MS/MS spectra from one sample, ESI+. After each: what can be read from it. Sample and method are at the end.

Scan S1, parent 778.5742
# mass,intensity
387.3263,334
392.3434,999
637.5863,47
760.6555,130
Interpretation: The ion is C45H81NO7P+. Likely class: Glycerophospholipids. A better scan would help confirm this. Estimated probability 0.98. RT = 60.2 min.
Assigned peaks: 387.3263 = C26H43O2+

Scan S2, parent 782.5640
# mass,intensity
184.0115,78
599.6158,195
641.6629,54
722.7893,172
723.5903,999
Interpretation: The ion is C42H82NNaO8P+. A better scan would help confirm this. Some main peaks are unassigned, so the spectrum may be mixed. RT = 60.2 min

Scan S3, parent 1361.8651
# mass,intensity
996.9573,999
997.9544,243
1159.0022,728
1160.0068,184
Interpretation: [M+Na]+ of C68H126N2O23; a weak lead is CCCCCCCCCCCCCC=CC(O)C(COC1OC(CO)C(OC2OC(CO)C(OC3OC(CO)C(O)C(O)C3NC(C)=O)C(OC3OC(CO)C(O)C(O)C3O)C2O)C(O)C1O)NC(=O)CCCCCCCCCCCCCCCCCCCCCCC or something close to it. A better scan would help confirm this. Estimated probability 0.51. RT = 60.6 min

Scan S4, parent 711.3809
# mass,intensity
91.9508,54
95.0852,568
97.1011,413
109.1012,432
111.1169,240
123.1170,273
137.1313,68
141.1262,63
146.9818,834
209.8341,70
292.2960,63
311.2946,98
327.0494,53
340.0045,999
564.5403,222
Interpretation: By mass alone: 123.1170 C9H15+, 111.1169 C8H15+, 109.1012 C8H13+, 97.1011 C7H13+, 95.0852 C7H11+. No formula scored well. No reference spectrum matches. RT = 60.9 min

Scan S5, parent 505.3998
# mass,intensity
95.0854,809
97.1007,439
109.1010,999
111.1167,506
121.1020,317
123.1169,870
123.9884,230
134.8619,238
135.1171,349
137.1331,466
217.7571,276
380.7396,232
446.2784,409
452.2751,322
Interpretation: Tentative composition C30H53N2O4+. A better scan would help confirm this. Estimated probability 0.69. RT = 61.0 min.
Assigned peaks: 137.1331 = C10H17+ | 135.1171 = C10H15+ | 123.1169 = C9H15+ | 121.1020 = C9H13+ | 111.1167 = C8H15+ | 109.1010 = C8H13+ | 97.1007 = C7H13+ | 95.0854 = C7H11+

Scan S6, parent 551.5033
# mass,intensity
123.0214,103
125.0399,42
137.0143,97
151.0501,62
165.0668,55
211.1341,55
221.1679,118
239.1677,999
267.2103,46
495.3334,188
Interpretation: The ion is C35H67O4+. A better scan would help confirm this. RT = 61.0 min

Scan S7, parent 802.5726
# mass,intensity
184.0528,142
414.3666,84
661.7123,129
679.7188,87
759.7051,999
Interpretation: Tentative composition C45H82NNaO7P+. A better scan would help confirm this. Some main peaks are unassigned, so the spectrum may be mixed. RT = 61.1 min

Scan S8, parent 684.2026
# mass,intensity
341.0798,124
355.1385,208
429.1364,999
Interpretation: Likely siloxane background ion. A better scan would help confirm this. Estimated probability 0.93. RT = 61.1 min

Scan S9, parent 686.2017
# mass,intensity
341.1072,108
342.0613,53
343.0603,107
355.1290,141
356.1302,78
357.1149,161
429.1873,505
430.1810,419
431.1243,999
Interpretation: Likely siloxane background ion. A better scan would help confirm this. Estimated probability 0.93. RT = 61.2 min

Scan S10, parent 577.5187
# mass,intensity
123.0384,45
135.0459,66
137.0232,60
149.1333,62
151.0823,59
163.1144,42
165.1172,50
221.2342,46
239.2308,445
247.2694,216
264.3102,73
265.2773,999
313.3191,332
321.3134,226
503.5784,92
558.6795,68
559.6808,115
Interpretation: Tentative composition C37H69O4+. Some main peaks are unassigned, so the spectrum may be mixed. RT = 61.2 min

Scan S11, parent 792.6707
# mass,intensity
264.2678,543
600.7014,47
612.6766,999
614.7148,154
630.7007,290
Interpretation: Tentative composition C48H90NO7+. RT = 61.3 min

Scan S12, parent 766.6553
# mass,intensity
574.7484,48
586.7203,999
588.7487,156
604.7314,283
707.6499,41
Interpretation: The ion is C46H88NO7+. A better scan would help confirm this. Some main peaks are unassigned, so the spectrum may be mixed. RT = 61.3 min

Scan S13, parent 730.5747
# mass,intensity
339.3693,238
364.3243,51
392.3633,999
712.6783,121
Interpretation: Tentative composition C41H81NO7P+. Likely class: Glycerophospholipids. Estimated probability 0.86. RT = 61.4 min

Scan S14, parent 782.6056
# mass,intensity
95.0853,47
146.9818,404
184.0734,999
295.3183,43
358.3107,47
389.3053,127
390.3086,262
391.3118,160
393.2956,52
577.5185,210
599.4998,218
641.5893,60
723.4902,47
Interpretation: Tentative composition C45H85NO7P+. A better scan would help confirm this. Estimated probability 0.77. RT = 61.5 min.
Assigned peaks: 641.5893 = C43H77O3+ | 577.5185 = C37H69O4+ | 389.3053 = C25H41O3+ | 358.3107 = C24H40NO+ | 184.0734 = C5H15NO4P+ | 95.0853 = C7H11+

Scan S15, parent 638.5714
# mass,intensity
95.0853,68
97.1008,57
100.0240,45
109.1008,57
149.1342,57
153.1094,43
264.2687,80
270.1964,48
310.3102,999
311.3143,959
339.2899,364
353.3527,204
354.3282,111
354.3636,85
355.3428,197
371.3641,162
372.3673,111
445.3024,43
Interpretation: Tentative composition C39H76NO5+. RT = 61.6 min

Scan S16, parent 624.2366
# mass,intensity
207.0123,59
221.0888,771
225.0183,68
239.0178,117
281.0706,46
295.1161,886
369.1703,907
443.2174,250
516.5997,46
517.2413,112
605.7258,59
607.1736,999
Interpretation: Likely siloxane background ion. A better scan would help confirm this. Estimated probability 0.93. RT = 61.6 min

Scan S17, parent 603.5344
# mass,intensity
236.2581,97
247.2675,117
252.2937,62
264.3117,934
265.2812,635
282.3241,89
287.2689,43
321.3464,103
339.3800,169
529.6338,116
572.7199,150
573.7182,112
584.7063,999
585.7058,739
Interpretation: Tentative composition C39H71O4+. A better scan would help confirm this. Some main peaks are unassigned, so the spectrum may be mixed. RT = 61.7 min

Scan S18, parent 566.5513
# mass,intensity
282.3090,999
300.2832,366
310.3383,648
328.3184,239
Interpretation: Tentative composition C36H72NO3+. Some main peaks are unassigned, so the spectrum may be mixed. RT = 61.7 min

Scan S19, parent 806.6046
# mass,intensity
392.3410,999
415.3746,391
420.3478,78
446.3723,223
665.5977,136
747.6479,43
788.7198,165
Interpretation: The ion is C47H85NO7P+. Likely class: Glycerophospholipids. A better scan would help confirm this. Estimated probability 0.97. RT = 62.0 min.
Assigned peaks: 665.5977 = C42H82O3P+ | 420.3478 = C26H46NO3+

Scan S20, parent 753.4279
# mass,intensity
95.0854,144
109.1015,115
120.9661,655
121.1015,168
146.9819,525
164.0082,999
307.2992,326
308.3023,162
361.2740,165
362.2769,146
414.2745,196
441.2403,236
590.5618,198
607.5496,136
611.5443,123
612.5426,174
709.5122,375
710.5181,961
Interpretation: By mass alone: 121.1015 C9H13+, 109.1015 C8H13+, 95.0854 C7H11+. No formula scored well. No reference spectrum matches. RT = 62.1 min

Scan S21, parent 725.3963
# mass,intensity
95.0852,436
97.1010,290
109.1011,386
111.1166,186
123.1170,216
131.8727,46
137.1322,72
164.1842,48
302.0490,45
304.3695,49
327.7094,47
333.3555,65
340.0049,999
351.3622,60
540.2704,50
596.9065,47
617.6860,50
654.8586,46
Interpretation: By mass alone: 137.1322 C10H17+, 123.1170 C9H15+, 111.1166 C8H15+, 109.1011 C8H13+, 97.1010 C7H13+, 95.0852 C7H11+. No formula scored well. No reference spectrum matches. RT = 62.3 min

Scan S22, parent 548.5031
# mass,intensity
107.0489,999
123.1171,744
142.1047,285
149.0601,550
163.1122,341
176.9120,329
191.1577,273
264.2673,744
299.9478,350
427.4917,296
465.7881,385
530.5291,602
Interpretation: Tentative composition C35H66NO3+. RT = 62.3 min

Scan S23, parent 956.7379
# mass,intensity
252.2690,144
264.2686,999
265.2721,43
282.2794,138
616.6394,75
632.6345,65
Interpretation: Tentatively the lipid Hex2Cer 42:1;O2 (C54H103NO13, [M+H-H2O]+). Estimated probability 0.67. RT = 62.5 min.
Assigned peaks: 632.6345 = C42H82NO2+ | 616.6394 = C42H82NO+ | 282.2794 = C18H36NO+ | 264.2686 = C18H34N+ | 252.2690 = C17H34N+

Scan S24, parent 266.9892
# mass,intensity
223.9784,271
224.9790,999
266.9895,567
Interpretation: Likely inorganic or metal-containing ion. Estimated probability 0.80. RT = 62.6 min

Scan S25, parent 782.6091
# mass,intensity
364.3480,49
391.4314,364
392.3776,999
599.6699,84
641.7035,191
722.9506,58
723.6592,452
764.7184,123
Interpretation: The ion is C45H85NO7P+. A better scan would help confirm this. Some main peaks are unassigned, so the spectrum may be mixed. RT = 62.8 min

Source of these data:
Organism: Homo sapiens
Mass spectrometer: LTQ Orbitrap Velos
Study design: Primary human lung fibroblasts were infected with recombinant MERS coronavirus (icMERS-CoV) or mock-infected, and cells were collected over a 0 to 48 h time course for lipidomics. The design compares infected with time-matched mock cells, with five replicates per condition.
Material: primary lung fibroblasts
Time: 36 h
Method: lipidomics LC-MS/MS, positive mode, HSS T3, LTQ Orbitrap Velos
Treatment: icMERS-CoV infection
Data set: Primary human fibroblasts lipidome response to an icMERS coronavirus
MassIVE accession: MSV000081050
